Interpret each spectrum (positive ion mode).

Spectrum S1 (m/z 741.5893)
strong (>30%): 184.073 [C5H15NO4P+]
medium (5-30%): 741.592 739.589 738.553 601.530 185.078
weak (<5%): 739.961 739.541 739.477 739.457 738.501 737.584 726.534 673.973 656.482 607.440 583.045 573.970 572.791 539.438 521.820 475.320 380.831 370.246 313.268 306.272 304.264 293.233 247.245 245.917 244.132 204.093 185.057 147.121 131.067 104.109
Annotation: Tentative composition C42H82N2O6P+. It comes off at 11.5 min.

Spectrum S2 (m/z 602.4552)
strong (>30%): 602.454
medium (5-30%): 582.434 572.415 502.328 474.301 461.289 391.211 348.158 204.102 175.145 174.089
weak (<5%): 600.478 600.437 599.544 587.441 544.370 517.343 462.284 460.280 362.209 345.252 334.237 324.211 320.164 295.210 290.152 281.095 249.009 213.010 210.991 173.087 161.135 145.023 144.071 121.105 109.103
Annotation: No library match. Tentative formulas, best first: C33H65NO6P+ (score 0.42, explains 78%). It comes off at 12.2 min.

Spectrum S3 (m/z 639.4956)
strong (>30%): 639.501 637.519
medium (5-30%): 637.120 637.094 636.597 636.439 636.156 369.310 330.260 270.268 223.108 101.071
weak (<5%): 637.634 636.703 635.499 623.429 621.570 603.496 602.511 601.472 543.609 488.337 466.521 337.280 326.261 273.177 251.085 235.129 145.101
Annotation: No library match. No confident formula. Fragments with one fitting formula: 145.101 C11H13+, 101.071 C4H9N2O+. It comes off at 14.2 min.

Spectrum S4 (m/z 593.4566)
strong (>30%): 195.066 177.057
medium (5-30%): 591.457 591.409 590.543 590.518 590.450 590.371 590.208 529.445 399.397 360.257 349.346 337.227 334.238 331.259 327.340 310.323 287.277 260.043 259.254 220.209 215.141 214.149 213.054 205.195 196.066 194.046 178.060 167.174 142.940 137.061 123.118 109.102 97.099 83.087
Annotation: Tentative composition C39H61O4+. It comes off at 13.1 min.

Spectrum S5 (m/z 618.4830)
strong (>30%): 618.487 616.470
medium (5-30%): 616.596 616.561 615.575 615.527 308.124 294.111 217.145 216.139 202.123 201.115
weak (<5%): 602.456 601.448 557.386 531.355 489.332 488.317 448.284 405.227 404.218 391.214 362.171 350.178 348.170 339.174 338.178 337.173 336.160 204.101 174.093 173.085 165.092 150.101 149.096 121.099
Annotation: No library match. Tentative formulas, best first: C34H69NO6P+ (score 0.14, explains 68%). It comes off at 13.1 min.

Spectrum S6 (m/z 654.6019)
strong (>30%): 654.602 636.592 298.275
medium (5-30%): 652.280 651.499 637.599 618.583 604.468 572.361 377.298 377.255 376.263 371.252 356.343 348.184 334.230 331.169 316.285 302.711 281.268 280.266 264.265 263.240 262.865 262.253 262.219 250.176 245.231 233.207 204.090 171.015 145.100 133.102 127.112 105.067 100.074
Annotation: Composition C40H80NO5+; not identified further. It comes off at 11.9 min.

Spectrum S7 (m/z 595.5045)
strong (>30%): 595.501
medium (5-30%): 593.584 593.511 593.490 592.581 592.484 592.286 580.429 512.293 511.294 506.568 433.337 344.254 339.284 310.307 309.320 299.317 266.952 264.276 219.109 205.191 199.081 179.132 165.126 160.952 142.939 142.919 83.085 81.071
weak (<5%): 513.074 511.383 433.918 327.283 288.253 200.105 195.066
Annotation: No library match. No confident formula. Fragments with one fitting formula: 83.085 C6H11+, 81.071 C6H9+. It comes off at 13.7 min.

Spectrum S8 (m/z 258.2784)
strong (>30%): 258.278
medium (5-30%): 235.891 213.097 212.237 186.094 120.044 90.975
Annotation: Tentative composition C16H36NO+. It comes off at 12.0 min.

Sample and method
Organism: Mus musculus
Mass spectrometer: maXis
Material: feces
Extract: ethanol-water (9:1)
Method: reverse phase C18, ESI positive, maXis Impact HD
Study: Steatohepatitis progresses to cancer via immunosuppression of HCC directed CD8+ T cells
